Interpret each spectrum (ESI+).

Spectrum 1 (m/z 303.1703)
MAJOR (30-100%):
113.0598 [C6H9O2+] 180.1021 [C10H14NO2+]
MODERATE (10-30%):
124.0760 [C7H10NO+]
MINOR (0-10%):
114.0633 165.1639 181.1055 303.1704 [C17H23N2O3+ (precursor)]
Result: Best ion formula, uncertain: C17H23N2O3+. This spectrum alone may not be enough to confirm it. Estimated probability 0.65. Retention time: 4.3 min.

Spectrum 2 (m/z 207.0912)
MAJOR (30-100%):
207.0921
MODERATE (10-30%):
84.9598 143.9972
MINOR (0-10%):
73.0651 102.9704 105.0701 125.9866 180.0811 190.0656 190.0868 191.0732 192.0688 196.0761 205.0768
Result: Best ion formula, uncertain: C14H11N2+. May be an in-source fragment. Retention time: 4.0 min.

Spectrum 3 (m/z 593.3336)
MAJOR (30-100%):
180.1022 [C10H14NO2+] 303.1707 [C17H23N2O3+] 344.1728 [C19H24N2O4+•]
MODERATE (10-30%):
181.1056 301.1548 [C17H21N2O3+] 343.1653 [C19H23N2O4+] 345.1771
MINOR (0-10%):
124.0759 [C7H10NO+] 126.0915 285.1600 [C17H21N2O2+] 302.1582 304.1740 468.2495 593.3344 [C33H45N4O6+ (precursor)]
Result: [M+H]+ of C33H44N4O6; best candidate, uncertain: Urobilinogen, CCC1=C(C)C(Cc2[nH]c(Cc3[nH]c(CC4NC(=O)C(C)=C4CC)c(C)c3CCC(=O)O)c(CCC(=O)O)c2C)NC1=O. Estimated probability 0.57. Retention time: 4.1 min.
Structure candidates for C33H44N4O6 [M+H]+, most likely first: Urobilinogen, CCC1=C(C)C(Cc2[nH]c(Cc3[nH]c(CC4NC(=O)C(C)=C4CC)c(C)c3CCC(=O)O)c(CCC(=O)O)c2C)NC1=O: 0.57 | CCC=C(C)C(Cc1[nH]c(C=C2N=C(CC3NC(=O)C(C)=C3CC)C(C)=C2CCC(=O)O)c(CCC(=O)O)c1C)NC=O: 0.05 | none of these: 0.38

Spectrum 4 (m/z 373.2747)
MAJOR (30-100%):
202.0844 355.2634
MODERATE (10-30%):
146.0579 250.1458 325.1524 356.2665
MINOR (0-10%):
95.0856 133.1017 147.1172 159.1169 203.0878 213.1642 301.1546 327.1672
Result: Ion formula C24H37O3+; adduct and structure open. This scan alone may not settle the call. Some main peaks are unassigned, so the spectrum may be mixed. Retention time: 3.8 min.

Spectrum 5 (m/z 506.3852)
MAJOR (30-100%):
86.0965 [C5H12N+] 130.0502 [C5H8NO3+] 132.1022 [C6H14NO2+] 148.0608 [C5H10NO4+]
MODERATE (10-30%):
81.0700 [C6H9+] 93.0700 [C7H9+] 107.0857 [C8H11+] 121.1014 [C9H13+] 135.1172 [C10H15+] 159.1171 [C12H15+] 207.0920 321.2578 339.2684 470.3624 [C30H48NO3+]
Result: Best ion formula, uncertain: C30H52NO5+. This scan alone may not settle the call. Estimated probability 0.75. Retention time: 4.8 min.

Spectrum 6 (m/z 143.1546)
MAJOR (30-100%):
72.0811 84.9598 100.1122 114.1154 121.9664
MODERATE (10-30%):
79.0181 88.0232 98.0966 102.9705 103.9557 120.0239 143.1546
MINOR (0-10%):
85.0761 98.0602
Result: Likely formula C8H18N2 ([M+H]+, ion C8H19N2+). Some main peaks are unassigned, so the spectrum may be mixed. Retention time: 4.2 min.

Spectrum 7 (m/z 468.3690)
MAJOR (30-100%):
397.3104 [C27H41O2+] 398.3138 415.3209 [C27H43O3+] 416.3247
MODERATE (10-30%):
95.0857 [C7H11+] 97.1013 [C7H13+] 119.0859 [C9H11+] 145.1014 [C11H13+] 147.1173 [C11H15+] 159.1168 [C12H15+] 161.1324 [C12H17+] 199.1490 [C15H19+] 289.2164 379.2992 [C27H39O+]
Result: [M+NH4]+ of C27H46O5, probably trihydroxycholestanoic acid, CC(CCCC(C)C1CCC2C3C(O)CC4CC(O)CCC4(C)C3CC(O)C12C)C(=O)O. Estimated probability 0.76. Retention time: 4.7 min.
Structure candidates for C27H46O5 [M+NH4]+, most likely first: trihydroxycholestanoic acid, CC(CCCC(C)C1CCC2C3C(O)CC4CC(O)CCC4(C)C3CC(O)C12C)C(=O)O: 0.76 | CC(CCCC(C)C1CC(O)C2C3C(O)CC4CC(O)CCC4(C)C3CCC12C)C(=O)O: 0.03 | none of these: 0.21

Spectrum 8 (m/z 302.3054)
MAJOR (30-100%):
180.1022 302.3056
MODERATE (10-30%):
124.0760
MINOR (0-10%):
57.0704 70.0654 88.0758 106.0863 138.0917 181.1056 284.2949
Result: Ion formula C18H40NO2+; adduct and structure open. Retention time: 4.6 min.

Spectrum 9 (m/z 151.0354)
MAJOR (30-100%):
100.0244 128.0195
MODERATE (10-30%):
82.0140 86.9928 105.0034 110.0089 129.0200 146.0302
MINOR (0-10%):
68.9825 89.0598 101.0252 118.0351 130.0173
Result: Reads as magnesium adduct ion (MgC5H7N2O2+). Estimated probability 0.79. Retention time: 4.1 min.

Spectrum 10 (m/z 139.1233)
MAJOR (30-100%):
139.1234 [C8H15N2+ (precursor)]
MODERATE (10-30%):
74.0967 [C4H12N+] 98.0964 [C6H12N+] 116.9721
MINOR (0-10%):
56.9653 70.0654 [C4H8N+] 81.0337 97.0648 97.0762 [C5H9N2+] 109.0285 111.0921 [C6H11N2+] 111.9686 113.9639 121.0398
Result: Best ion formula, uncertain: C8H15N2+. This scan alone may not settle the call. Estimated probability 0.72. Retention time: 4.9 min.

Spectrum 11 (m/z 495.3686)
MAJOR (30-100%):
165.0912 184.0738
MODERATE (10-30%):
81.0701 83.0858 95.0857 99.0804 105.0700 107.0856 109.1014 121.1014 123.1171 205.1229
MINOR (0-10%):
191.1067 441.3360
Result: By mass alone: 123.1171 C9H15+, 121.1014 C9H13+, 109.1014 C8H13+, 107.0856 C8H11+, 105.0700 C8H9+, 99.0804 C6H11O+, 95.0857 C7H11+, 83.0858 C6H11+, 81.0701 C6H9+. Retention time: 4.9 min.

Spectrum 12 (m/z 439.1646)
MAJOR (30-100%):
207.0920 [C14H11N2+]
MODERATE (10-30%):
169.0529 [C8H10ClN2+] 180.0811 [C13H10N+] 192.0811 [C14H10N+] 208.0955 235.0979 [C14H11N4+] 339.1606 [C22H19N4+] 375.1372
MINOR (0-10%):
178.0780 190.0655 [C14H8N+] 206.0843 223.0867 [C14H11N2O+] 258.1027 [C17H12N3+] 403.1433 [C22H20ClN6+]
Result: [M+H]+ of C22H23ClN6O2; a weak lead is CC(O)CCc1nc(Cl)c(CO)n1Cc1ccc(-c2ccccc2-c2nn[nH]n2)cc1 or something close to it. Estimated probability 0.52. Retention time: 3.7 min.
Structure candidates for C22H23ClN6O2 [M+H]+, most likely first: CC(O)CCc1nc(Cl)c(CO)n1Cc1ccc(-c2ccccc2-c2nn[nH]n2)cc1: 0.41 | CCCC(O)c1nc(Cl)c(CO)n1Cc1ccc(-c2ccccc2-c2nn[nH]n2)cc1: 0.06 | none of these: 0.53

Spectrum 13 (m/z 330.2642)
MAJOR (30-100%):
67.0546 [C5H7+] 69.0702 [C5H9+] 81.0701 [C6H9+] 93.0699 [C7H9+] 95.0856 [C7H11+] 97.1013 [C7H13+] 107.0856 [C8H11+] 109.1013 [C8H13+] 121.1014 [C9H13+] 133.1015 [C10H13+] 139.1121 [C9H15O+] 277.2164 [C18H29O2+] 279.2320 295.2268 [C18H31O3+]
Result: [M+NH4]+ of C18H32O4; a weak lead is CCCCCC1OC1CC1OC1CCCCCCCC(=O)O or something close to it. Estimated probability 0.51. Retention time: 4.8 min.
Structure candidates for C18H32O4 [M+NH4]+, most likely first: CCCCCC1OC1CC1OC1CCCCCCCC(=O)O: 0.34 | none of these: 0.66

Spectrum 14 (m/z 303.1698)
MAJOR (30-100%):
180.1022 [C10H14NO2+]
MODERATE (10-30%):
124.0761 [C7H10NO+] 181.1059
MINOR (0-10%):
90.9767 147.0810 [C10H11O+] 303.1714 [C17H23N2O3+ (precursor)]
Result: Best ion formula, uncertain: C17H23N2O3+. Estimated probability 0.53. Retention time: 4.7 min.

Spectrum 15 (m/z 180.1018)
MAJOR (30-100%):
180.1022 [C10H14NO2+ (precursor)]
MODERATE (10-30%):
120.0809 [C8H10N+] 123.0807 [C8H11O+] 138.0917 [C8H12NO+]
MINOR (0-10%):
111.9685 121.0846 121.0888 [C8H11N+•] 121.1014 [C9H13+] 129.9793 134.0967 [C9H12N+] 135.1172 136.1123 [C9H14N+] 162.0915 [C10H12NO+] 164.0704 [C9H10NO2+]
Result: Ion formula C10H14NO2+; adduct and structure open. This scan alone may not settle the call. Estimated probability 0.96. Retention time: 4.4 min.

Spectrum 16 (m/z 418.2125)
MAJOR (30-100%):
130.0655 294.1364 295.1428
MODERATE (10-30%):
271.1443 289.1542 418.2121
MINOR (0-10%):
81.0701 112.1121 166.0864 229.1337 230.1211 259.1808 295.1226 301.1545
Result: By mass alone: 130.0655 C9H8N+, 112.1121 C7H14N+. Often a marker: 130.0655 (indole methylene); isomers are possible. Retention time: 4.1 min.

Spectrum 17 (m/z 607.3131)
MAJOR (30-100%):
180.1021 [C10H14NO2+] 303.1703 [C17H23N2O3+]
MODERATE (10-30%):
124.0760 [C7H10NO+] 287.1390 [C16H19N2O3+] 301.1547 [C17H21N2O3+] 305.1495 [C16H21N2O4+] 464.2179 [C26H30N3O5+]
MINOR (0-10%):
181.1055 299.1392 [C17H19N2O3+] 304.1738 346.1913 348.2071 [C22H26N3O+] 465.2244 589.3032 [C33H41N4O6+]
Result: Best ion formula, uncertain: C33H43N4O7+. Estimated probability 0.82. Retention time: 3.8 min.

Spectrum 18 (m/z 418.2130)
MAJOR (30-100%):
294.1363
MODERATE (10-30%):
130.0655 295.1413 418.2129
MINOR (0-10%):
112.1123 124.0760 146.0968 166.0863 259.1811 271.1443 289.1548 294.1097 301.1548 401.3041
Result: By mass alone: 130.0655 C9H8N+, 124.0760 C7H10NO+, 112.1123 C7H14N+. Often a marker: 130.0655 (indole methylene); isomers are possible. Candidate ion formulas, none certain: C25H28N3O3+ (82% of fragment height). Retention time: 3.8 min.

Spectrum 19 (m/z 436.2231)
MAJOR (30-100%):
130.0655 [C9H8N+] 164.0707 [C9H10NO2+] 182.0816 [C9H12NO3+]
MODERATE (10-30%):
144.0447 [C9H6NO+] 311.1392 [C18H19N2O3+]
MINOR (0-10%):
124.0760 [C7H10NO+] 126.0917 [C7H12NO+] 131.0688 138.0917 [C8H12NO+] 165.0741 166.0865 [C9H12NO2+] 183.0850 196.0973 312.1426
Result: Best ion formula, uncertain: C25H30N3O4+. Estimated probability 0.66. Retention time: 3.8 min.

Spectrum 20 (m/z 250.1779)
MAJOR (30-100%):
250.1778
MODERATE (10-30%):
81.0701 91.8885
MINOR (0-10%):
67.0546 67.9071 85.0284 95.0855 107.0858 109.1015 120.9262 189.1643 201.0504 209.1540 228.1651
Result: Ion formula C13H25NNaO2+; adduct and structure open. Another ion of the same compound would help confirm this. Retention time: 4.9 min.

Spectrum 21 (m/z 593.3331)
MAJOR (30-100%):
343.1654 [C19H23N2O4+] 344.1726 [C19H24N2O4+•]
MODERATE (10-30%):
180.1021 [C10H14NO2+] 303.1703 [C17H23N2O3+] 345.1771 468.2489 [C26H34N3O5+]
MINOR (0-10%):
124.0760 [C7H10NO+] 126.0918 [C7H12NO+] 166.0865 181.1055 285.1595 [C17H21N2O2+] 304.1740 469.2551 593.3334 [C33H45N4O6+ (precursor)]
Result: Likely formula C33H44N4O6 ([M+H]+, ion C33H45N4O6+). Estimated probability 0.71. Retention time: 3.9 min.
Structure candidates for C33H44N4O6 [M+H]+, most likely first: CCC1=C(C)C(Cc2[nH]c(C=C3N=C(CC4NC(=O)C(C)C4CC)C(C)=C3CCC(=O)O)c(CCC(=O)O)c2C)NC1=O (in silico): 0.16 | none of these: 0.84

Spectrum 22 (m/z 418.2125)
MAJOR (30-100%):
130.0655 [C9H8N+] 289.1548 [C16H21N2O3+] 294.1363 [C18H18N2O2+•]
MODERATE (10-30%):
131.0688 229.1337 [C14H17N2O+] 295.1414 301.1548 [C17H21N2O3+]
MINOR (0-10%):
290.1582 295.1205 302.1585 418.2127 [C25H28N3O3+ (precursor)]
Result: Likely formula C25H27N3O3 ([M+H]+, ion C25H28N3O3+). Estimated probability 0.86. Retention time: 4.6 min.

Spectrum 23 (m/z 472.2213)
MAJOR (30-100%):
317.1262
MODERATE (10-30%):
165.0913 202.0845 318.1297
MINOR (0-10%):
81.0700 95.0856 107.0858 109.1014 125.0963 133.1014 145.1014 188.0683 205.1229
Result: By mass alone: 165.0913 C10H13O2+, 109.1014 C8H13+. Retention time: 4.5 min.

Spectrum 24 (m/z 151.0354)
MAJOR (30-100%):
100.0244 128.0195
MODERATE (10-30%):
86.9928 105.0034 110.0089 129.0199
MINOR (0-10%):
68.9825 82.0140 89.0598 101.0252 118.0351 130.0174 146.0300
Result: Reads as magnesium adduct ion (MgC5H7N2O2+). Estimated probability 0.79. Retention time: 4.6 min.

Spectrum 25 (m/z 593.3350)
MAJOR (30-100%):
180.1022 [C10H14NO2+] 303.1704 [C17H23N2O3+]
MODERATE (10-30%):
301.1549 [C17H21N2O3+]
MINOR (0-10%):
124.0760 [C7H10NO+] 181.1057 302.1585 304.1739 344.1731
Result: [M+H]+ of C33H44N4O6; best candidate, uncertain: Urobilinogen, CCC1=C(C)C(Cc2[nH]c(Cc3[nH]c(CC4NC(=O)C(C)=C4CC)c(C)c3CCC(=O)O)c(CCC(=O)O)c2C)NC1=O. Estimated probability 0.63. Retention time: 4.8 min.
Structure candidates for C33H44N4O6 [M+H]+, most likely first: Urobilinogen, CCC1=C(C)C(Cc2[nH]c(Cc3[nH]c(CC4NC(=O)C(C)=C4CC)c(C)c3CCC(=O)O)c(CCC(=O)O)c2C)NC1=O: 0.63 | CCC1=C(C)C(Cc2[nH]c(Cc3[nH]c(CC4NC(=O)C(CC)=C4C)c(C)c3CCC(=O)O)c(CCC(=O)O)c2C)NC1=O: 0.06 | none of these: 0.31

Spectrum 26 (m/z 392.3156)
MAJOR (30-100%):
149.0236 [C8H5O3+]
MODERATE (10-30%):
57.0704 [C4H9+] 71.0859 [C5H11+] 150.0268
MINOR (0-10%):
81.0702 95.0858 149.1330 167.0340 339.2692 [C24H35O+] 356.2951 [C24H38NO+] 357.2792 [C24H37O2+] 374.3051 [C24H40NO2+] 375.3088
Result: Best ion formula, uncertain: C24H42NO3+. Estimated probability 0.78. Retention time: 4.2 min.

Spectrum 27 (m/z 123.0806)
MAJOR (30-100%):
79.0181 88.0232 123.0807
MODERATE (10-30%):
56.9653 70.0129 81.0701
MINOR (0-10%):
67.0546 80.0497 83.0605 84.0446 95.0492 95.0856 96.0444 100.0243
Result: Likely formula C8H10O ([M+H]+, ion C8H11O+). Retention time: 3.8 min.

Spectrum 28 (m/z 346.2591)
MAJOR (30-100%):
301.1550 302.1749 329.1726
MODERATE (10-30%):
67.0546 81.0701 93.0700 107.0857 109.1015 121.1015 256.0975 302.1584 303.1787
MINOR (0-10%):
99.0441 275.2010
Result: Ion formula C18H36NO5+; adduct and structure open. This scan alone may not settle the call. Some main peaks are unassigned, so the spectrum may be mixed. Retention time: 4.0 min.

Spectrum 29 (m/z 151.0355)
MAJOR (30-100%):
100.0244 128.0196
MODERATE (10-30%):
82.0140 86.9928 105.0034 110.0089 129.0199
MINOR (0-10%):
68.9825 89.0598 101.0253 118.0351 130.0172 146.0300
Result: Reads as magnesium adduct ion (MgC5H7N2O2+). Estimated probability 0.79. Retention time: 4.8 min.

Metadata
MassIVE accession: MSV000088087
